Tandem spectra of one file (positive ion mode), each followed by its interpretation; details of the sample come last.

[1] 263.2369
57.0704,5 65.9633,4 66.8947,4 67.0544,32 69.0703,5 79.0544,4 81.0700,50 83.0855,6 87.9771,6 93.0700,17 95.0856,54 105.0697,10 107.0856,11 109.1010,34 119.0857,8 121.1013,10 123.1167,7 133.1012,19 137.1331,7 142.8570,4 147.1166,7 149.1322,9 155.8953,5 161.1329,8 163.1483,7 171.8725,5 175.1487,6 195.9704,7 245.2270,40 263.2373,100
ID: Ion formula C18H31O+; adduct and structure open. Class: Fatty Acyls. (p = 1.00). RT = 471 s.
Annotated peaks: 263.2373 C18H31O+ (precursor) | 245.2270 C18H29+ | 175.1487 C13H19+ | 163.1483 C12H19+ | 161.1329 C12H17+ | 149.1322 C11H17+ | 147.1166 C11H15+ | 137.1331 C10H17+ | 133.1012 C10H13+ | 123.1167 C9H15+ | 121.1013 C9H13+ | 119.0857 C9H11+ | 109.1010 C8H13+ | 107.0856 C8H11+ | 105.0697 C8H9+ | 95.0856 C7H11+ | 93.0700 C7H9+ | 83.0855 C6H11+ | 81.0700 C6H9+ | 79.0544 C6H7+ | 69.0703 C5H9+ | 67.0544 C5H7+ | 57.0704 C4H9+

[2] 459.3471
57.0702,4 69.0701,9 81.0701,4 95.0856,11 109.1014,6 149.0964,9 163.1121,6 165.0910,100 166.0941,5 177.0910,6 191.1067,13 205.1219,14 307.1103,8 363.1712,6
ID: C29H47O4+; most likely C29H46O4 as [M+H]+. No structure assigned. Class: Prenol lipids. (p = 0.83). RT = 472 s.
Annotated peaks: 205.1219 C13H17O2+ | 191.1067 C12H15O2+ | 177.0910 C11H13O2+ | 165.0910 C10H13O2+ | 163.1121 C11H15O+ | 149.0964 C10H13O+ | 109.1014 C8H13+ | 95.0856 C7H11+ | 81.0701 C6H9+ | 69.0701 C5H9+ | 57.0702 C4H9+
Candidates for C29H46O4 [M+H]+, with the chance of each: CC(=CCCC(C)CCCC(C)CCCC1(C)CCc2c(C)c(O)c(C)c(C)c2O1)C(=O)O (in silico), p=0.09 | Cc1c(C)c2c(c(C=O)c1O)CCC(C)(C(=O)CCC(C)CCCC(C)CCCC(C)C)O2, p=0.07 | Cc1c(C)c2c(c(C)c1OCCCCC(=O)O)CCC(C)(C=CCC(C)CCCC(C)C)O2, p=0.04 | something else, p=0.80

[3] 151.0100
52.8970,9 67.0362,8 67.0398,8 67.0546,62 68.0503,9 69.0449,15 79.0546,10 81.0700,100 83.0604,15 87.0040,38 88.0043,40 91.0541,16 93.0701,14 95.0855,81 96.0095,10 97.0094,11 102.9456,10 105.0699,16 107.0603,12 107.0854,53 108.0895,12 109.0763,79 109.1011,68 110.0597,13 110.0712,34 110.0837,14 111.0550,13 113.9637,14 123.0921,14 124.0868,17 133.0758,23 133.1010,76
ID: Not annotated. RT = 472 s

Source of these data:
Organism or sample type: Rattus norvegicus
MS platform: Q Exactive
Sample: material: cecum; method: C18 reverse phase, positive mode, Q Exactive; extract: 50% MeOH; setting: site NY
Study: CMI - SEED - Cecum Metabolomics
